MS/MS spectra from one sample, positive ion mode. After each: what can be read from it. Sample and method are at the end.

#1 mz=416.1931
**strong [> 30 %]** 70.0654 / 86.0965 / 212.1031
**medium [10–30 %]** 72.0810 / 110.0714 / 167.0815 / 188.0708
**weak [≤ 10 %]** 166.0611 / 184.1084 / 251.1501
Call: [M+H]+ of C20H25N5O5; a weak lead is NC(=O)CC(NC(=O)C1CCCN1)C(=O)NC(Cc1c[nH]c2ccccc12)C(=O)O or something close to it. Class: Carboxylic acids and derivatives. Estimated probability 0.68. It comes off at 2.4 min.
Structure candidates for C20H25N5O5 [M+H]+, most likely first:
  NC(=O)CC(NC(=O)C1CCCN1)C(=O)NC(Cc1c[nH]c2ccccc12)C(=O)O 0.68
  something else 0.32
Annotated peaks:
  251.1501 C12H19N4O2+
  212.1031 C9H14N3O3+
  188.0708 C11H10NO2+
  184.1084 C8H14N3O2+
  167.0815 C8H11N2O2+
  166.0611 C7H8N3O2+
  110.0714 C5H8N3+
  86.0965 C5H12N+
  72.0810 C4H10N+
  70.0654 C4H8N+

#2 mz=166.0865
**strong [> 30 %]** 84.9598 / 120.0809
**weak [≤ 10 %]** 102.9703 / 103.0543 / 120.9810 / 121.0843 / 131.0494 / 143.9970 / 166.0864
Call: [M+H]+ of C9H11NO2; best candidate, uncertain: Phenylalanine, NC(Cc1ccccc1)C(=O)O. Estimated probability 0.50. It comes off at 2.5 min.
Structure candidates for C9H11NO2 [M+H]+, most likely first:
  Phenylalanine, NC(Cc1ccccc1)C(=O)O 0.50
  something else 0.50
Annotated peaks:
  166.0864 C9H12NO2+ precursor
  120.0809 C8H10N+

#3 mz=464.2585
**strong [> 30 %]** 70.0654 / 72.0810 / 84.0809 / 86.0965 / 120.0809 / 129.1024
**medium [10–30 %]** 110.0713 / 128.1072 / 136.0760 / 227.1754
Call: Tentative composition C23H35N4O6+. What was isolated is the M+1 isotope of that ion. Estimated probability 0.64. It comes off at 2.5 min.

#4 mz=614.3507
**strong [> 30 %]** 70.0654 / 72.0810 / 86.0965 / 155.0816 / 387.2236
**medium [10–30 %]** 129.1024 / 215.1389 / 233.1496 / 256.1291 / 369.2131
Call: C27H48N7O9+; most likely C27H47N7O9 as [M+H]+. No structure assigned. Estimated probability 0.78. It comes off at 2.5 min.
Annotated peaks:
  387.2236 C17H31N4O6+
  256.1291 C11H18N3O4+
  233.1496 C10H21N2O4+
  215.1389 C10H19N2O3+
  155.0816 C7H11N2O2+
  129.1024 C6H13N2O+
  86.0965 C5H12N+
  72.0810 C4H10N+
  70.0654 C4H8N+

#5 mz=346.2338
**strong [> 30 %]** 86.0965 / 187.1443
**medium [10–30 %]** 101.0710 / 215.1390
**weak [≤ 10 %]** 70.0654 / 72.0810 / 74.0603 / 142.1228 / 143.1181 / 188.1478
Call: [M+H]+ of C16H31N3O5; a weak lead is Thr-Leu-Ile, CCC(C)C(NC(=O)C(CC(C)C)NC(=O)C(N)C(C)O)C(=O)O or something close to it. Estimated probability 0.52. It comes off at 2.5 min.
Structure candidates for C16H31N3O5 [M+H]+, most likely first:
  Thr-Ile-Ile, CCC(C)C(NC(=O)C(NC(=O)C(N)C(C)O)C(C)CC)C(=O)O 0.13
  Thr-Ile-Leu, CCC(C)C(NC(=O)C(N)C(C)O)C(=O)NC(CC(C)C)C(=O)O 0.07
  Thr-Leu-Ile, CCC(C)C(NC(=O)C(CC(C)C)NC(=O)C(N)C(C)O)C(=O)O 0.05
  something else 0.75
Annotated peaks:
  215.1390 C10H19N2O3+
  187.1443 C9H19N2O2+
  143.1181 C7H15N2O+
  142.1228 C8H16NO+
  101.0710 C4H9N2O+
  86.0965 C5H12N+
  74.0603 C3H8NO+
  72.0810 C4H10N+
  70.0654 C4H8N+

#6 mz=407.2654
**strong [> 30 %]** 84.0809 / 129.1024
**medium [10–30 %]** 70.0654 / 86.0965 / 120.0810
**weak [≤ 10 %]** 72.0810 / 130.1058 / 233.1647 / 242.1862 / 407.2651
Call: C21H35N4O4+; most likely C21H34N4O4 as [M+H]+. No structure assigned. Estimated probability 1.00. It comes off at 2.4 min.
Structure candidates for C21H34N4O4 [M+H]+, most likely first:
  Lys-Leu-Phe, CC(C)CC(NC(=O)C(N)CCCCN)C(=O)NC(Cc1ccccc1)C(=O)O 0.17
  Lys-Ile-Phe, CCC(C)C(NC(=O)C(N)CCCCN)C(=O)NC(Cc1ccccc1)C(=O)O 0.12
  Leu-Lys-Phe, CC(C)CC(N)C(=O)NC(CCCCN)C(=O)NC(Cc1ccccc1)C(=O)O 0.05
  something else 0.66
Annotated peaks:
  407.2651 C21H35N4O4+ precursor
  242.1862 C12H24N3O2+
  233.1647 C14H21N2O+
  129.1024 C6H13N2O+
  120.0810 C8H10N+
  86.0965 C5H12N+
  84.0809 C5H10N+
  72.0810 C4H10N+
  70.0654 C4H8N+

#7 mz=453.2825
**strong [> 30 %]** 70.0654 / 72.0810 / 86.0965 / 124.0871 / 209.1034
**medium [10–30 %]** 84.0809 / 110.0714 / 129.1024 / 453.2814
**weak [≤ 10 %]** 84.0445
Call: C21H37N6O5+; most likely C21H36N6O5 as [M+H]+. No structure assigned. A better scan would help confirm this. Estimated probability 0.87. It comes off at 2.2 min.
Annotated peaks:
  453.2814 C21H37N6O5+ precursor
  209.1034 C9H13N4O2+
  129.1024 C6H13N2O+
  124.0871 C6H10N3+
  110.0714 C5H8N3+
  86.0965 C5H12N+
  84.0809 C5H10N+
  84.0445 C4H6NO+
  72.0810 C4H10N+
  70.0654 C4H8N+

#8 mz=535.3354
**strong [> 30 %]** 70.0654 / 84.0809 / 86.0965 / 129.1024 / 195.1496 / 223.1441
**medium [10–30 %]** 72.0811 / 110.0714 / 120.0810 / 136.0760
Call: Low-mass fragments fit 136.0760 C8H10NO+, 129.1024 C6H13N2O+, 120.0810 C8H10N+, 110.0714 C5H8N3+, 86.0965 C5H12N+, 84.0809 C5H10N+, 72.0811 C4H10N+, 70.0654 C4H8N+. Commonly read as 86.0965 (leucine or isoleucine immonium), 84.0809 (lysine or pipecolate immonium), 70.0654 (proline immonium), though other structures fit. No formula scored well. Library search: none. It comes off at 2.4 min.

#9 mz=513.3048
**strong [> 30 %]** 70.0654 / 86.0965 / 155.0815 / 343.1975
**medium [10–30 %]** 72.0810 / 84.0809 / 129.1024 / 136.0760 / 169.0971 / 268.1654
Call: C23H41N6O7+; most likely C23H40N6O7 as [M+H]+. No structure assigned. Estimated probability 0.89. It comes off at 2.2 min.
Annotated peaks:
  343.1975 C15H27N4O5+
  268.1654 C13H22N3O3+
  169.0971 C8H13N2O2+
  155.0815 C7H11N2O2+
  136.0760 C8H10NO+
  129.1024 C6H13N2O+
  86.0965 C5H12N+
  84.0809 C5H10N+
  72.0810 C4H10N+
  70.0654 C4H8N+

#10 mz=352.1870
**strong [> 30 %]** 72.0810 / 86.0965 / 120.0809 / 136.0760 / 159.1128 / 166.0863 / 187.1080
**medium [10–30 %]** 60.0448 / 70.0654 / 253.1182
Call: [M+H]+ of C17H25N3O5; a weak lead is Val-Ser-Phe, CC(C)C(N)C(=O)NC(CO)C(=O)NC(Cc1ccccc1)C(=O)O or something close to it. Estimated probability 0.70. It comes off at 2.4 min.
Structure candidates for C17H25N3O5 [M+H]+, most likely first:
  Val-Ser-Phe, CC(C)C(N)C(=O)NC(CO)C(=O)NC(Cc1ccccc1)C(=O)O 0.70
  Ser-Val-Phe, CC(C)C(NC(=O)C(N)CO)C(=O)NC(Cc1ccccc1)C(=O)O 0.04
  something else 0.26
Annotated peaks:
  253.1182 C12H17N2O4+
  187.1080 C8H15N2O3+
  166.0863 C9H12NO2+
  159.1128 C7H15N2O2+
  136.0760 C8H10NO+
  120.0809 C8H10N+
  86.0965 C5H12N+
  72.0810 C4H10N+
  70.0654 C4H8N+
  60.0448 C2H6NO+

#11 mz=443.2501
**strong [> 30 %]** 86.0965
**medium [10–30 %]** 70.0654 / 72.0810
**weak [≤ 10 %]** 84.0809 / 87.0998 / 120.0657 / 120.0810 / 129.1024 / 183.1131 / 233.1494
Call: Tentative composition C20H35N4O7+. This ion alone may not settle the call. Estimated probability 0.89. It comes off at 2.5 min.
Annotated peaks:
  233.1494 C10H21N2O4+
  183.1131 C9H15N2O2+
  129.1024 C6H13N2O+
  120.0657 C4H10NO3+
  86.0965 C5H12N+
  84.0809 C5H10N+
  72.0810 C4H10N+
  70.0654 C4H8N+

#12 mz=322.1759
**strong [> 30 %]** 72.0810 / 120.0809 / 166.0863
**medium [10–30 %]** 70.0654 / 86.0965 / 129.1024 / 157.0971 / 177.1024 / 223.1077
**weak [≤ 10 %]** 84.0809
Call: [M+H]+ of C16H23N3O4; a weak lead is Val-Gly-Phe, CC(C)C(N)C(=O)NCC(=O)NC(Cc1ccccc1)C(=O)O or something close to it. Estimated probability 0.65. It comes off at 2.4 min.
Structure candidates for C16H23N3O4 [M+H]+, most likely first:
  Val-Gly-Phe, CC(C)C(N)C(=O)NCC(=O)NC(Cc1ccccc1)C(=O)O 0.65
  something else 0.35
Annotated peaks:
  223.1077 C11H15N2O3+
  177.1024 C10H13N2O+
  166.0863 C9H12NO2+
  157.0971 C7H13N2O2+
  129.1024 C6H13N2O+
  120.0809 C8H10N+
  86.0965 C5H12N+
  84.0809 C5H10N+
  72.0810 C4H10N+
  70.0654 C4H8N+

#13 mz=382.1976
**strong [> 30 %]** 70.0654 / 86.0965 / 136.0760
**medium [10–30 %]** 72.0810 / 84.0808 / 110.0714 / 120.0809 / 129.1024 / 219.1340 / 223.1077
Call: [M+H]+ of C18H27N3O6; a weak lead is Tyr-Ser-Leu, CC(C)CC(NC(=O)C(CO)NC(=O)C(N)Cc1ccc(O)cc1)C(=O)O or something close to it. Estimated probability 0.52. It comes off at 2.5 min.
Structure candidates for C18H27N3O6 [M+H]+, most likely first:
  Tyr-Ser-Ile, CCC(C)C(NC(=O)C(CO)NC(=O)C(N)Cc1ccc(O)cc1)C(=O)O 0.21
  Tyr-Ser-Leu, CC(C)CC(NC(=O)C(CO)NC(=O)C(N)Cc1ccc(O)cc1)C(=O)O 0.16
  something else 0.63
Annotated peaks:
  223.1077 C11H15N2O3+
  219.1340 C9H19N2O4+
  136.0760 C8H10NO+
  129.1024 C6H13N2O+
  120.0809 C8H10N+
  110.0714 C5H8N3+
  86.0965 C5H12N+
  84.0808 C5H10N+
  72.0810 C4H10N+
  70.0654 C4H8N+

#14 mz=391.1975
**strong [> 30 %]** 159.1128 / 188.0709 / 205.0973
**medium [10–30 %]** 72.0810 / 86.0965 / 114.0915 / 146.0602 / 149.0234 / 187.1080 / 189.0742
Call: [M+H]+ of C19H26N4O5; a weak lead is CC(C)C(NC(=O)C(N)CO)C(=O)NC(Cc1c[nH]c2ccccc12)C(=O)O or something close to it. Estimated probability 0.52. It comes off at 2.6 min.
Structure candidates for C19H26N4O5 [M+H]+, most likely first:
  CC(C)C(N)C(=O)NC(CO)C(=O)NC(Cc1c[nH]c2ccccc12)C(=O)O 0.21
  CC(C)C(NC(=O)C(N)CO)C(=O)NC(Cc1c[nH]c2ccccc12)C(=O)O 0.03
  something else 0.76
Annotated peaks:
  205.0973 C11H13N2O2+
  188.0709 C11H10NO2+
  187.1080 C8H15N2O3+
  159.1128 C7H15N2O2+
  149.0234 C8H5O3+
  146.0602 C9H8NO+
  114.0915 C6H12NO+
  86.0965 C5H12N+
  72.0810 C4H10N+

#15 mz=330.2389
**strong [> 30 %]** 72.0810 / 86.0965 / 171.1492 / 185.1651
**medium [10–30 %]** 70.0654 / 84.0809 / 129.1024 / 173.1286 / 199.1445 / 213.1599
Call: [M+H]+ of C16H31N3O4; a weak lead is Val-Val-Ile, CCC(C)C(NC(=O)C(NC(=O)C(N)C(C)C)C(C)C)C(=O)O or something close to it. Estimated probability 0.52. It comes off at 2.5 min.
Structure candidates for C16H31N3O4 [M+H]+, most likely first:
  Val-Val-Ile, CCC(C)C(NC(=O)C(NC(=O)C(N)C(C)C)C(C)C)C(=O)O 0.21
  Val-Ile-Val, CCC(C)C(NC(=O)C(N)C(C)C)C(=O)NC(C(=O)O)C(C)C 0.13
  something else 0.66
Annotated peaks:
  213.1599 C11H21N2O2+
  199.1445 C10H19N2O2+
  185.1651 C10H21N2O+
  173.1286 C8H17N2O2+
  171.1492 C9H19N2O+
  129.1024 C6H13N2O+
  86.0965 C5H12N+
  84.0809 C5H10N+
  72.0810 C4H10N+
  70.0654 C4H8N+

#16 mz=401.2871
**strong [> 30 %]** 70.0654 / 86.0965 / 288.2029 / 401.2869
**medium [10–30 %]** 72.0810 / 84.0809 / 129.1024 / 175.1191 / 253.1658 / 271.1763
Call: [M+H]+ of C18H36N6O4; a weak lead is Ile-Arg-Leu, CCC(C)C(N)C(=O)NC(CCCN=C(N)N)C(=O)NC(CC(C)C)C(=O)O or something close to it. Estimated probability 0.52. It comes off at 2.2 min.
Annotated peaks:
  401.2869 C18H37N6O4+ precursor
  288.2029 C12H26N5O3+
  271.1763 C12H23N4O3+
  253.1658 C12H21N4O2+
  175.1191 C6H15N4O2+
  129.1024 C6H13N2O+
  86.0965 C5H12N+
  84.0809 C5H10N+
  72.0810 C4H10N+
  70.0654 C4H8N+

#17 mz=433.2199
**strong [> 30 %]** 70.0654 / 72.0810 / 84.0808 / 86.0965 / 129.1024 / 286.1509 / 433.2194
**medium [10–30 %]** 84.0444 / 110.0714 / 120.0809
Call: C20H29N6O5+; most likely C20H28N6O5 as [M+H]+. No structure assigned. Estimated probability 0.78. It comes off at 2.2 min.
Structure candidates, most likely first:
  N=C(N)NCCCC(NC(=O)C1CCC(=O)N1)C(=O)NC(Cc1ccccc1)C(=O)O as [M+H]+ (in silico) 0.16
  Glu-Arg-Phe, NC(N)=NCCCC(NC(=O)C(N)CCC(=O)O)C(=O)NC(Cc1ccccc1)C(=O)O as [M+H-H2O]+ 0.05
  something else 0.79
Annotated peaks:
  433.2194 C20H29N6O5+ precursor
  286.1509 C11H20N5O4+
  129.1024 C6H13N2O+
  120.0809 C8H10N+
  110.0714 C5H8N3+
  86.0965 C5H12N+
  84.0808 C5H10N+
  84.0444 C4H6NO+
  72.0810 C4H10N+
  70.0654 C4H8N+

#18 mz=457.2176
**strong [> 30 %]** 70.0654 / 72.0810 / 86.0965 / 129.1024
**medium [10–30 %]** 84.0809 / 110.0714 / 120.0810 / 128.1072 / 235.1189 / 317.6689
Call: Tentative composition C21H33N2O9+. A better scan would help confirm this. Estimated probability 0.72. It comes off at 2.5 min.
Annotated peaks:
  129.1024 C6H13N2O+
  128.1072 C7H14NO+
  120.0810 C8H10N+
  86.0965 C5H12N+
  84.0809 C5H10N+
  72.0810 C4H10N+
  70.0654 C4H8N+

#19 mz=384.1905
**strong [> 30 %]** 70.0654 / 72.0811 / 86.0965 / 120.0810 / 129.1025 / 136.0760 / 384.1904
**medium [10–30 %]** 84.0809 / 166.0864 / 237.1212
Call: Low-mass fragments fit 136.0760 C8H10NO+, 129.1025 C6H13N2O+, 120.0810 C8H10N+, 86.0965 C5H12N+, 84.0809 C5H10N+, 72.0811 C4H10N+, 70.0654 C4H8N+. Commonly read as 136.0760 (tyrosine immonium), 120.0810 (phenylalanine immonium), 86.0965 (leucine or isoleucine immonium), though other structures fit. No formula scored well. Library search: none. It comes off at 2.6 min.

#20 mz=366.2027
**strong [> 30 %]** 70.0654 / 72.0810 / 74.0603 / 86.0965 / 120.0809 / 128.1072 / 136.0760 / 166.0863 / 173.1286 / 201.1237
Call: [M+H]+ of C18H27N3O5; a weak lead is Ser-Ile-Phe, CCC(C)C(NC(=O)C(N)CO)C(=O)NC(Cc1ccccc1)C(=O)O or something close to it. Estimated probability 0.51. It comes off at 2.5 min.
Annotated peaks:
  201.1237 C9H17N2O3+
  173.1286 C8H17N2O2+
  166.0863 C9H12NO2+
  136.0760 C8H10NO+
  128.1072 C7H14NO+
  120.0809 C8H10N+
  86.0965 C5H12N+
  74.0603 C3H8NO+
  72.0810 C4H10N+
  70.0654 C4H8N+

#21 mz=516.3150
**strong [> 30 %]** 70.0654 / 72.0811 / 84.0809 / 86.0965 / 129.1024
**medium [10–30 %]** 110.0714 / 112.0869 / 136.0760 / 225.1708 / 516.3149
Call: Low-mass fragments fit 136.0760 C8H10NO+, 129.1024 C6H13N2O+, 112.0869 C5H10N3+, 110.0714 C5H8N3+, 86.0965 C5H12N+, 84.0809 C5H10N+, 72.0811 C4H10N+, 70.0654 C4H8N+. Commonly read as 110.0714 (histidine immonium), 86.0965 (leucine or isoleucine immonium), 84.0809 (lysine or pipecolate immonium), though other structures fit. No formula scored well. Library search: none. It comes off at 2.4 min.

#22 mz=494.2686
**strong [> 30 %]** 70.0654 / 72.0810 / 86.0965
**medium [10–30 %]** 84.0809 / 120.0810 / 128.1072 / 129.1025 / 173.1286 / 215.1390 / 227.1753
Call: Ranked ion formulas (unconfirmed): C25H40N3O5S+, score 0.55. The first would be C25H39N3O5S as [M+H]+. If C25H40N3O5S+: peaks explained: 227.1753 C12H23N2O2+, 215.1390 C10H19N2O3+, 173.1286 C8H17N2O2+, 129.1025 C6H13N2O+, 128.1072 C7H14NO+, 120.0810 C8H10N+, 86.0965 C5H12N+, 84.0809 C5H10N+, 72.0810 C4H10N+, 70.0654 C4H8N+. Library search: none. It comes off at 2.5 min.

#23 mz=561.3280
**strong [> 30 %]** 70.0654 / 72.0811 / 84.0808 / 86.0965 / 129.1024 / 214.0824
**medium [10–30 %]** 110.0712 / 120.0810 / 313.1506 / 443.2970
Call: Low-mass fragments fit 129.1024 C6H13N2O+, 120.0810 C8H10N+, 110.0712 C5H8N3+, 86.0965 C5H12N+, 84.0808 C5H10N+, 72.0811 C4H10N+, 70.0654 C4H8N+. Commonly read as 120.0810 (phenylalanine immonium), 110.0712 (histidine immonium), 86.0965 (leucine or isoleucine immonium), though other structures fit. Ranked ion formulas (unconfirmed): C29H45N4O7+, score 0.46. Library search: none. It comes off at 2.6 min.

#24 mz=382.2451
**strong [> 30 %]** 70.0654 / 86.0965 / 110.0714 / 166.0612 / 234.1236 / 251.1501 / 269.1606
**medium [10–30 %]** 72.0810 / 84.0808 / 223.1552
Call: [M+H]+ of C18H31N5O4; a weak lead is CCC(C)C(NC(=O)C(Cc1cnc[nH]1)NC(=O)C(N)CC(C)C)C(=O)O or something close to it. Class: Polypeptides. Estimated probability 0.52. It comes off at 2.3 min.
Annotated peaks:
  269.1606 C12H21N4O3+
  251.1501 C12H19N4O2+
  234.1236 C12H16N3O2+
  223.1552 C11H19N4O+
  166.0612 C7H8N3O2+
  110.0714 C5H8N3+
  86.0965 C5H12N+
  84.0808 C5H10N+
  72.0810 C4H10N+
  70.0654 C4H8N+

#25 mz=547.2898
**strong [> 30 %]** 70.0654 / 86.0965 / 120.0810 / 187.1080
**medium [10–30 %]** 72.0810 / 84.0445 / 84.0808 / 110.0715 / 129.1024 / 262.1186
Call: Tentative composition C26H39N6O7+. Estimated probability 0.59. It comes off at 2.6 min.
Structure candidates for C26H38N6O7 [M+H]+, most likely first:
  CC(NC(=O)C1CCCN1C(=O)C(NC(=O)C(CC(N)=O)NC(=O)C(N)Cc1ccccc1)C(C)C)C(=O)O (in silico) 0.12
  something else 0.88
Annotated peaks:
  262.1186 C13H16N3O3+
  187.1080 C8H15N2O3+
  129.1024 C6H13N2O+
  120.0810 C8H10N+
  110.0715 C5H8N3+
  86.0965 C5H12N+
  84.0808 C5H10N+
  84.0445 C4H6NO+
  72.0810 C4H10N+
  70.0654 C4H8N+

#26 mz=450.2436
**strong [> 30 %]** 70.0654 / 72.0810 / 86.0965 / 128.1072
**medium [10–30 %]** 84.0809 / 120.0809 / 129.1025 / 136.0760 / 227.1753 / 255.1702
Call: C22H33N4O6+; most likely C22H32N4O6 as [M+H]+. No structure assigned. What was isolated is the M+1 isotope of that ion. Estimated probability 0.71. It comes off at 2.4 min.

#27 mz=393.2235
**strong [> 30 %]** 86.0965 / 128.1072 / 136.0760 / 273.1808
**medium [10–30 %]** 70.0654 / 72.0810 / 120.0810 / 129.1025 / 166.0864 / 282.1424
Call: C17H33N2O8+; most likely C17H32N2O8 as [M+H]+. No structure assigned. A better scan would help confirm this. Estimated probability 0.78. It comes off at 2.6 min.
Annotated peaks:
  273.1808 C13H25N2O4+
  166.0864 C9H12NO2+
  136.0760 C8H10NO+
  129.1025 C6H13N2O+
  128.1072 C7H14NO+
  120.0810 C8H10N+
  86.0965 C5H12N+
  72.0810 C4H10N+
  70.0654 C4H8N+

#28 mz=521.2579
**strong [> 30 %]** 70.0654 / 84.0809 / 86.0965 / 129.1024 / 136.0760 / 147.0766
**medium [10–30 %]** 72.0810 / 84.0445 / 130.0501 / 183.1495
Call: C25H37N4O8+; most likely C25H36N4O8 as [M+H]+. No structure assigned. Class: Polypeptides. Estimated probability 0.89. It comes off at 2.3 min.
Structure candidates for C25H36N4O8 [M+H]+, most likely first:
  CCC(C)C(NC(=O)C1CCCN1C(=O)C(N)Cc1ccc(O)cc1)C(=O)NC(CCC(=O)O)C(=O)O (in silico) 0.15
  CC(C)CC(NC(=O)C1CCCN1C(=O)C(N)Cc1ccc(O)cc1)C(=O)NC(CCC(=O)O)C(=O)O (in silico) 0.05
  something else 0.80
Annotated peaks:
  183.1495 C10H19N2O+
  147.0766 C5H11N2O3+
  136.0760 C8H10NO+
  130.0501 C5H8NO3+
  129.1024 C6H13N2O+
  86.0965 C5H12N+
  84.0809 C5H10N+
  84.0445 C4H6NO+
  72.0810 C4H10N+
  70.0654 C4H8N+

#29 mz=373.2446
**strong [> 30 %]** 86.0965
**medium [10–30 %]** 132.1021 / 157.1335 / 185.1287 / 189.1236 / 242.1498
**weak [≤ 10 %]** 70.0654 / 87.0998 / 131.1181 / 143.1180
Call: [M+H]+ of C17H32N4O5; a weak lead is Gln-Leu-Ile, CCC(C)C(NC(=O)C(CC(C)C)NC(=O)C(N)CCC(N)=O)C(=O)O or something close to it. Class: Carboxylic acids and derivatives. Estimated probability 0.51. It comes off at 2.5 min.
Annotated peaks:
  242.1498 C11H20N3O3+
  189.1236 C8H17N2O3+
  185.1287 C9H17N2O2+
  157.1335 C8H17N2O+
  143.1180 C7H15N2O+
  132.1021 C6H14NO2+
  131.1181 C6H15N2O+
  86.0965 C5H12N+
  70.0654 C4H8N+

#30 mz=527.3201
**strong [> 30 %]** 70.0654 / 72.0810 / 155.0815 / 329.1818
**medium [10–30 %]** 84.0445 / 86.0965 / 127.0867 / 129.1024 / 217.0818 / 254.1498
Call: C24H43N6O7+; most likely C24H42N6O7 as [M+H]+. No structure assigned. Estimated probability 0.78. It comes off at 2.3 min.
Annotated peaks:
  329.1818 C14H25N4O5+
  254.1498 C12H20N3O3+
  217.0818 C8H13N2O5+
  155.0815 C7H11N2O2+
  129.1024 C6H13N2O+
  127.0867 C6H11N2O+
  86.0965 C5H12N+
  84.0445 C4H6NO+
  72.0810 C4H10N+
  70.0654 C4H8N+

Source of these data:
Species: Escherichia coli
Acquired on: Q Exactive
Preparation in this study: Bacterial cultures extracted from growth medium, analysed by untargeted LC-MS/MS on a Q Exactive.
Material: bacterial culture
Strain: G000008865 | Escherichia coli Nissle 1917
Treatment: bile acids added
Time: 0 h
Data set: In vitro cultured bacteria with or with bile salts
Tags: Bile acids, Mono-culture
Repository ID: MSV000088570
